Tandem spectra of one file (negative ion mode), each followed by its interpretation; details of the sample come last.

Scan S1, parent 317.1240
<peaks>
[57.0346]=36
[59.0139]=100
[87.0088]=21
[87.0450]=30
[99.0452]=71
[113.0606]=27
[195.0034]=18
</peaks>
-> Best ion formula, uncertain: C14H21O8-. The spectrum may be mixed. Observed at 6.5 min. Collision energy 30.

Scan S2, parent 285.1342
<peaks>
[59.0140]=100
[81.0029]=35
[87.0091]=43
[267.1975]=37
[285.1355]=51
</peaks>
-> Fragment formulas: 87.0091 C3H3O3-, 59.0140 C2H3O2-. Best ion formula, uncertain: C14H21O6-. The spectrum may be mixed. Observed at 6.5 min. Collision energy 30.

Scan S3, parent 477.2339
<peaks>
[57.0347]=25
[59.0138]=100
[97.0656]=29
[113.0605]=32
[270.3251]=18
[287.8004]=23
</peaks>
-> Best ion formula, uncertain: C22H37O11-. The spectrum may be mixed. Observed at 6.5 min. Collision energy 30.

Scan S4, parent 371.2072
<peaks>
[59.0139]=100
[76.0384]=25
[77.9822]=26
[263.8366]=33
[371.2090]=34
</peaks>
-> Best ion formula, uncertain: C19H31O7-. The spectrum may be mixed. Observed at 6.5 min. Collision energy 30.

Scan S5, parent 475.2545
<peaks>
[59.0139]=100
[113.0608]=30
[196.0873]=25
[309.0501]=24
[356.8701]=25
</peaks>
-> Ion formula C23H39O10-; adduct and structure open. This scan alone may not settle the call. The spectrum may be mixed. Observed at 6.5 min. Collision energy 30.

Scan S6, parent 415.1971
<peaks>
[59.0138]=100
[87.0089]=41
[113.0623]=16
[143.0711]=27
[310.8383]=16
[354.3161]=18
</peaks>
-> Best ion formula, uncertain: C20H31O9-. The spectrum may be mixed. Observed at 6.5 min. Collision energy 30.

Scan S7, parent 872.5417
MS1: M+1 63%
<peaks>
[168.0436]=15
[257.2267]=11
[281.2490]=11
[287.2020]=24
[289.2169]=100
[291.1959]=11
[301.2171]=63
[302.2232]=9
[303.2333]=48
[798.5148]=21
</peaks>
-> Best ion formula, uncertain: C49H79NO10P-. Observed at 6.5 min. Collision energy 30.

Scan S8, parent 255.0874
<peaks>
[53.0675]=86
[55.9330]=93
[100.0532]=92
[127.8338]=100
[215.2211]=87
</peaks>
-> Best ion formula, uncertain: C12H15O6-. This scan alone may not settle the call. The spectrum may be mixed. Observed at 6.5 min. Collision energy 30.

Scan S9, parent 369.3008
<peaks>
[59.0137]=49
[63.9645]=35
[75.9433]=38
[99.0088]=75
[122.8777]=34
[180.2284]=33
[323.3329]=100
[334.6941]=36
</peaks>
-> Best ion formula, uncertain: C22H41O4-. This scan alone may not settle the call. The spectrum may be mixed. Observed at 6.5 min. Collision energy 30.

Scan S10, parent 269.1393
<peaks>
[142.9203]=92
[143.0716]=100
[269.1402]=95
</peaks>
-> Best ion formula, uncertain: C14H21O5-. This scan alone may not settle the call. The spectrum may be mixed. Observed at 6.5 min. Collision energy 30.

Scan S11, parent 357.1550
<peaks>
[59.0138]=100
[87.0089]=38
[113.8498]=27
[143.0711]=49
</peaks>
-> Ion formula C17H25O8-; adduct and structure open. This scan alone may not settle the call. The spectrum may be mixed. Observed at 6.5 min. Collision energy 30.

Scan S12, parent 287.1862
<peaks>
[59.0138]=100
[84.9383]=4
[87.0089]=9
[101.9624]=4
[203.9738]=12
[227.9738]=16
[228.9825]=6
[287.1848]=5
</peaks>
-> Best ion formula, uncertain: C15H27O5-. This ion alone may not settle the call. The spectrum may be mixed. Observed at 6.5 min. Collision energy 30.

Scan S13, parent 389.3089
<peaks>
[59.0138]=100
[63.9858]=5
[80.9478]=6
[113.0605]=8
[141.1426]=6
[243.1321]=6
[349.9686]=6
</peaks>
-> Ranked ion formulas (unconfirmed): C22H45O3S- 0.44. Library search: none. The spectrum may be mixed. Observed at 6.5 min. Collision energy 30.

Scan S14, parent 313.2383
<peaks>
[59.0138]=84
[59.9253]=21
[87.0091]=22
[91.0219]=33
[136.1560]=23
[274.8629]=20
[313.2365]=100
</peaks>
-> No confident formula. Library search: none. The spectrum may be mixed. Observed at 6.5 min. Collision energy 30.

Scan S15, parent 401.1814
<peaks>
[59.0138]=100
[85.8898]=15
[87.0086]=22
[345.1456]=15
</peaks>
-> Best ion formula, uncertain: C19H29O9-. The spectrum may be mixed. Observed at 6.5 min. Collision energy 30.

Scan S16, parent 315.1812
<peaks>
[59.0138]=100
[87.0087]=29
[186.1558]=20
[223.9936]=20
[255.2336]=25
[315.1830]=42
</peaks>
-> Best ion formula, uncertain: C16H27O6-. The spectrum may be mixed. Observed at 6.5 min. Collision energy 30.

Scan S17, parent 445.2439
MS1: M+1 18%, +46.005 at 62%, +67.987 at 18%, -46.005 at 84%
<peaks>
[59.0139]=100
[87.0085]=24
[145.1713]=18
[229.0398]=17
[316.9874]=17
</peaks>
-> Best ion formula, uncertain: C22H37O9-. This scan alone may not settle the call. Observed at 6.5 min. Collision energy 30.

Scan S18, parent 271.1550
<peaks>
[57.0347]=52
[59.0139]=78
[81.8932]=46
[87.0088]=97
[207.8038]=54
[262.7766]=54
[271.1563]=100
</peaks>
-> Best ion formula, uncertain: C14H23O5-. This scan alone may not settle the call. The spectrum may be mixed. Observed at 6.5 min. Collision energy 30.

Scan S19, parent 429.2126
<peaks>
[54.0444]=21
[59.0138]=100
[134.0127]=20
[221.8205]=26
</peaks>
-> Best ion formula, uncertain: C21H33O9-. The spectrum may be mixed. Observed at 6.5 min. Collision energy 30.

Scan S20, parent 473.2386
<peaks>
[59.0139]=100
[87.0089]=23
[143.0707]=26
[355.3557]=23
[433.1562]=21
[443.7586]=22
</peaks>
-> Best ion formula, uncertain: C23H37O10-. This ion alone may not settle the call. The spectrum may be mixed. Observed at 6.5 min. Collision energy 30.

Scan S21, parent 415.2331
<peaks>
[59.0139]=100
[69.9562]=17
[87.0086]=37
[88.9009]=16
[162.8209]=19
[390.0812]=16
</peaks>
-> Main product ions: 87.0086 C3H3O3-, 59.0139 C2H3O2-. Best ion formula, uncertain: C21H35O8-. The spectrum may be mixed. Observed at 6.5 min. Collision energy 30.

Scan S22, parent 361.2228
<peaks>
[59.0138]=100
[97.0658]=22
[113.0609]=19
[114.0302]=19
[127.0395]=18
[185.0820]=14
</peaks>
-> Fragments: 113.0609 C6H9O2-, 97.0658 C6H9O-, 59.0138 C2H3O2-. Best ion formula, uncertain: C18H33O7-. The spectrum may be mixed. Observed at 6.5 min. Collision energy 30.

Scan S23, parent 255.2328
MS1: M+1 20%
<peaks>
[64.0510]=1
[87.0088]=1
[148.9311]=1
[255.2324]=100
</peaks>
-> Best ion formula, uncertain: C16H31O2-. This scan alone may not settle the call. Observed at 6.5 min. Collision energy 30.

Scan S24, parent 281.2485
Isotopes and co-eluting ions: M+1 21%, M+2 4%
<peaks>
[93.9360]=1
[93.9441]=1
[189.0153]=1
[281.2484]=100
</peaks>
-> Best ion formula, uncertain: C18H33O2-. This scan alone may not settle the call. Observed at 6.5 min. Collision energy 30.

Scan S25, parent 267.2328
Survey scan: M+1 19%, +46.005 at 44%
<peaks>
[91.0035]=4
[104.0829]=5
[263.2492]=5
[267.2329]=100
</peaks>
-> Ion formula C17H31O2-; adduct and structure open. This scan alone may not settle the call. Observed at 6.5 min. Collision energy 30.

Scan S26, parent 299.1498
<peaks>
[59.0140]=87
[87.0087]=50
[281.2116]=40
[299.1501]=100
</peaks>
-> Best ion formula, uncertain: C15H23O6-. This scan alone may not settle the call. The spectrum may be mixed. Observed at 6.5 min. Collision energy 30.

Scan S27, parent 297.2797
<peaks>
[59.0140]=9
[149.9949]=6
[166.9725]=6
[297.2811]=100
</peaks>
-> Best ion formula, uncertain: C19H37O2-. The spectrum may be mixed. Observed at 6.5 min. Collision energy 30.

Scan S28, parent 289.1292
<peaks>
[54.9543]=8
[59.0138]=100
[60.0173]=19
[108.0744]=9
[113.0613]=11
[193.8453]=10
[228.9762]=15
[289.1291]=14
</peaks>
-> Best ion formula, uncertain: C13H21O7-. This scan alone may not settle the call. The spectrum may be mixed. Observed at 6.6 min. Collision energy 30.

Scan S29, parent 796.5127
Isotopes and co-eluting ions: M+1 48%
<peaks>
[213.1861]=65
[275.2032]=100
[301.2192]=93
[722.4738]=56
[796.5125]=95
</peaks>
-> Ion formula C43H75NO10P-; adduct and structure open. Observed at 6.6 min. Collision energy 30.

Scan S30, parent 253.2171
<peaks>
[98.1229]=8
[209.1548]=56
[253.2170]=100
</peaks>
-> Likely formula C16H30O2 ([M-H]-, ion C16H29O2-). This scan alone may not settle the call. The spectrum may be mixed. Observed at 6.6 min. Collision energy 30.

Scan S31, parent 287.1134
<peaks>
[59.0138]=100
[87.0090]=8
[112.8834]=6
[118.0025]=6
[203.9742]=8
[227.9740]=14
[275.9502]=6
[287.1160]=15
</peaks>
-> Best ion formula, uncertain: C13H19O7-. The spectrum may be mixed. Observed at 6.6 min. Collision energy 30.

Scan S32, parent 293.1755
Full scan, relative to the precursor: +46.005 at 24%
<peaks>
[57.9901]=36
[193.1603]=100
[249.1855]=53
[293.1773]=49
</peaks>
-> Losses from the precursor: CO2 to 249.1855. Likely formula C17H26O4 ([M-H]-, ion C17H25O4-). Observed at 6.6 min. Collision energy 30.
Possible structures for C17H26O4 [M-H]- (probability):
CC(C(=O)O)C(=O)OC1(C(C)C)C2CC3CC(C2)CC1C3 (7%)
CC(C(=O)O)C(=O)OC1(C(C)C)CC2CC1C1CCCC21 (5%)
something else (88%)

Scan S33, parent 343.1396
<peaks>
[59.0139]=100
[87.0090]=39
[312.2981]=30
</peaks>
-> Best ion formula, uncertain: C16H23O8-. This scan alone may not settle the call. The spectrum may be mixed. Observed at 6.6 min. Collision energy 30.

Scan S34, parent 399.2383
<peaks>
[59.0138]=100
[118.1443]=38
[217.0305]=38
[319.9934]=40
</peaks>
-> Ion formula C21H35O7-; adduct and structure open. The spectrum may be mixed. Observed at 6.6 min. Collision energy 30.

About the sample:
Organism or sample type: Caenorhabditis elegans
Instrument: Thermo Orbitrap ID-X Tribrid
Preparation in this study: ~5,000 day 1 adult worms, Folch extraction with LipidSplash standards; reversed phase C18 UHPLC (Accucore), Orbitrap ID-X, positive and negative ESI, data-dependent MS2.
This injection: method: negative mode lipidomics, C18; time: day 1 adult; medium: NGM plates with OP50, 51 mM NaCl; genotype: wild type; material: whole worms (day 1 adults)
Study: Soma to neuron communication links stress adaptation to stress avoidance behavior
